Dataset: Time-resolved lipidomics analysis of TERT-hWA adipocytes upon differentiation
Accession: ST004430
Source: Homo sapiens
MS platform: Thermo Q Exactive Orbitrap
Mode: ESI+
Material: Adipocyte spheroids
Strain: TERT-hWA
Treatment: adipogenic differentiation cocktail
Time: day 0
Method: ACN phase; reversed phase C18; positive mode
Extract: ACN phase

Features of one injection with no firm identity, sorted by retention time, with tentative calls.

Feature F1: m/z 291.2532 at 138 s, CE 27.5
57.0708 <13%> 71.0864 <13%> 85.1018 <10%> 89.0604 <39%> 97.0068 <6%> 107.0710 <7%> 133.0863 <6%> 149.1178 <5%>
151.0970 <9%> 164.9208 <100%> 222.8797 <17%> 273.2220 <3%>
The ion is C16H35O4+. Some main peaks are unassigned, so the spectrum may be mixed. The spectrum may be mixed.

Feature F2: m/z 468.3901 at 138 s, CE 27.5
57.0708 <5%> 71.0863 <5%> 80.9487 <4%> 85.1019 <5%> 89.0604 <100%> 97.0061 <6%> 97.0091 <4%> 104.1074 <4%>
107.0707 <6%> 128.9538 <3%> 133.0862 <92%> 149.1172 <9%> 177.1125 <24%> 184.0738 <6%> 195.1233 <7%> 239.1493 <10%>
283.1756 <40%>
Likely formula C24H50O7 ([M+NH4]+, ion C24H54NO7+). Likely class: Organooxygen compounds.
Chance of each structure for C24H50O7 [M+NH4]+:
  38% Hexaethylene glycol monododecyl ether, CCCCCCCCCCCCOCCOCCOCCOCCOCCOCCO
  5% CCCCCCCCCCC(C)OCCOCCOCCOCCOCCOCCO (in silico)
  57% something else
Annotated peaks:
  57.0708 = C4H9+
  71.0863 = C5H11+
  85.1019 = C6H13+
  107.0707 = C4H11O3+
  149.1172 = C7H17O3+
  195.1233 = C8H19O5+
  239.1493 = C10H23O6+
  283.1756 = C12H27O7+

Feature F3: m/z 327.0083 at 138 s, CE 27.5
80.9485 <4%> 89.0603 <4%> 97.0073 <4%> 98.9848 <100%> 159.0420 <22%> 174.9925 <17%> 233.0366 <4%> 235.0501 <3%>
Tentative composition C9H19Cl3O4P+. The spectrum may be mixed.

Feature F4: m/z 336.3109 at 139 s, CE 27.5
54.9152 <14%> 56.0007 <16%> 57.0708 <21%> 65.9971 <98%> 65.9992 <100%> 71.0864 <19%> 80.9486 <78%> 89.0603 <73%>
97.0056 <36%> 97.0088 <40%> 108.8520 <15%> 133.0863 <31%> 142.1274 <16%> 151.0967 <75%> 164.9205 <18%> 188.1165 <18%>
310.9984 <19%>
Tentative composition C18H42NO4+. A better scan would help confirm this.

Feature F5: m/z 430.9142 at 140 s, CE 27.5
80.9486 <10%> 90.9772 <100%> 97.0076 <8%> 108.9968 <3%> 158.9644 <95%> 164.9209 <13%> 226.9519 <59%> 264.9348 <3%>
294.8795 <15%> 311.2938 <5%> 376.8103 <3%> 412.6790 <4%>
Reads as salt cluster ion (C6H6O12Na7+).

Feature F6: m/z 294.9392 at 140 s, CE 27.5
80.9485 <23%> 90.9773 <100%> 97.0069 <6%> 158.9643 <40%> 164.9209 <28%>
Reads as inorganic or metal-containing ion. The spectrum may be mixed.

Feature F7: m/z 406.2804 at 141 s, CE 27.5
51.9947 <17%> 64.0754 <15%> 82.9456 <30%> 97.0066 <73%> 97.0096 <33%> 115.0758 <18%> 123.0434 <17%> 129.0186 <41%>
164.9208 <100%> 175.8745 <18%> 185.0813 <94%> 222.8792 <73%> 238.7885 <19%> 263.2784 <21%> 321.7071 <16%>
Tentative composition C20H40NO7+. Some main peaks are unassigned, so the spectrum may be mixed.

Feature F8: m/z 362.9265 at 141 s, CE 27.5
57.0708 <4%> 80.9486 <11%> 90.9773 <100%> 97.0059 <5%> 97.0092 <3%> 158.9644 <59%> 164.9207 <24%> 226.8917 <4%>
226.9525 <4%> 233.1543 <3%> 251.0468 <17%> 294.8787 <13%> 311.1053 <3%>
Reads as inorganic or metal-containing ion.

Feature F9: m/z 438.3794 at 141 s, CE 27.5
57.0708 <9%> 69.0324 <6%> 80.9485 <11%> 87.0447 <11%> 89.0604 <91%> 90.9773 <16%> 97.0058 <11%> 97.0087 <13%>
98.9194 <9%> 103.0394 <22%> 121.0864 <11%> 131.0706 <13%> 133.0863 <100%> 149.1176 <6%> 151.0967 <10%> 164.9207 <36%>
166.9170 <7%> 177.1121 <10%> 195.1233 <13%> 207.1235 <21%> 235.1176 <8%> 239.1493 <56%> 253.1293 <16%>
Likely formula C23H48O6 ([M+NH4]+, ion C23H52NO6+). Likely class: Organooxygen compounds.
Chance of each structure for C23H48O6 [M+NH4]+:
  15% 2-[2-[2-[2-(2-tridecoxyethoxy)ethoxy]ethoxy]ethoxy]ethanol, CCCCCCCCCCCCCOCCOCCOCCOCCOCCO
  8% CCCCCCCCCCCC(C)OCCOCCOCCOCCOCCO (in silico)
  77% something else
Annotated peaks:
  57.0708 = C4H9+
  87.0447 = C4H7O2+
  103.0394 = C4H7O3+
  121.0864 = C5H13O3+
  131.0706 = C6H11O3+
  149.1176 = C7H17O3+
  151.0967 = C6H15O4+
  195.1233 = C8H19O5+
  207.1235 = C9H19O5+
  239.1493 = C10H23O6+

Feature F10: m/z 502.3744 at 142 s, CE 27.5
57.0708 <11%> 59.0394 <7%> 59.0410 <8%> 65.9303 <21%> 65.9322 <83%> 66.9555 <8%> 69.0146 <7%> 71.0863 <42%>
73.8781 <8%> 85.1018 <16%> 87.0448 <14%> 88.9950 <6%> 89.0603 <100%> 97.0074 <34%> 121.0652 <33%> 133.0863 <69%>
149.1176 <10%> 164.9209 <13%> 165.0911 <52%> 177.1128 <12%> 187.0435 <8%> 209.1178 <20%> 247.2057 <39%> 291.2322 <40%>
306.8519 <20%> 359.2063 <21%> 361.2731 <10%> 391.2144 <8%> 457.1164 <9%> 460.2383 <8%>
[M+NH4]+ of C27H48O7; a weak lead is CCCCCCCCCc1ccc(OCCOCCOCCOCCOCCOCCO)cc1 or something close to it.
Chance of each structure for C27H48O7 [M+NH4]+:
  41% CCCCCCCCCc1ccc(OCCOCCOCCOCCOCCOCCO)cc1
  15% CCCCCCC(C)(C)c1ccc(OCCOCCOCCOCCOCCOCCO)cc1
  5% CCCCCCCCCc1ccccc1OCCOCCOCCOCCOCCOCCO
  39% something else
Annotated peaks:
  57.0708 = C4H9+
  71.0863 = C5H11+
  85.1018 = C6H13+
  87.0448 = C4H7O2+
  121.0652 = C8H9O+
  149.1176 = C7H17O3+
  165.0911 = C10H13O2+
  209.1178 = C12H17O3+
  247.2057 = C17H27O+
  359.2063 = C18H31O7+

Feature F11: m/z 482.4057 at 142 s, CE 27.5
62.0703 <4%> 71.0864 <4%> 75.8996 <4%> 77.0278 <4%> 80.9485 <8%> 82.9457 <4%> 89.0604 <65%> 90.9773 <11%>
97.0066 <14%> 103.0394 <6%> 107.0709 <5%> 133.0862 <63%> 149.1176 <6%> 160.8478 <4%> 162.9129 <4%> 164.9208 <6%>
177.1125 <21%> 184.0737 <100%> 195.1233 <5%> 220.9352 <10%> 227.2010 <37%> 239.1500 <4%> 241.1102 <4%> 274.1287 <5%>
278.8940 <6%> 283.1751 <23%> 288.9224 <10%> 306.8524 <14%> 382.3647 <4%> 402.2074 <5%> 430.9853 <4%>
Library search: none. No formula scored well. By mass alone: 149.1176 C7H17O3+, 133.0862 C6H13O3+, 107.0709 C4H11O3+, 103.0394 C4H7O3+, 89.0604 C4H9O2+. Possible markers: 133.0862 (polyethylene glycol unit), 89.0604 (polyethylene glycol unit).

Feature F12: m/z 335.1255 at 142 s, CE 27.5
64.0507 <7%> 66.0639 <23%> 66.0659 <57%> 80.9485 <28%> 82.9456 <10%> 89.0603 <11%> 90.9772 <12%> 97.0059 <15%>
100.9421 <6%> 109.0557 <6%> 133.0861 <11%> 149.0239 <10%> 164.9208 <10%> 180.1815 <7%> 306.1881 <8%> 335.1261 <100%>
The ion is C19H20NaO4+. Another ion of the same compound would help confirm this.

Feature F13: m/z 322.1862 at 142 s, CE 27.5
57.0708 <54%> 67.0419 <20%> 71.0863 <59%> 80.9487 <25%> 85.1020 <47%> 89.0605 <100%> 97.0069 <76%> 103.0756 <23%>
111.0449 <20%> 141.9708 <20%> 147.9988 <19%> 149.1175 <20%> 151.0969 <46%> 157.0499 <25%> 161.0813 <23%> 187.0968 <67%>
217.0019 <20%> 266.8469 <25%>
Tentative composition C14H28NO7+. The call may need more than this one scan. The spectrum may be mixed.
Annotated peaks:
  57.0708 = C4H9+
  71.0863 = C5H11+
  85.1020 = C6H13+
  89.0605 = C4H9O2+
  103.0756 = C5H11O2+
  111.0449 = C6H7O2+
  149.1175 = C7H17O3+
  151.0969 = C6H15O4+
  157.0499 = C7H9O4+
  161.0813 = C7H13O4+
  187.0968 = C9H15O4+

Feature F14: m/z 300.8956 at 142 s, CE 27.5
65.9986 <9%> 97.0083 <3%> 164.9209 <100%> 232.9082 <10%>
Reads as inorganic or metal-containing ion. The spectrum may be mixed.

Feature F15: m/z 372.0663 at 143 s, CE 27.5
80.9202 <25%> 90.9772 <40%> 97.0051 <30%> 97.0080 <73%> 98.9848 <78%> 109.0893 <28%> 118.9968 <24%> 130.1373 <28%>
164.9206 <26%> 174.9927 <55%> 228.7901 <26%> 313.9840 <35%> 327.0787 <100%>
Reads as inorganic or metal-containing ion. A better scan would help confirm this. The spectrum may be mixed.
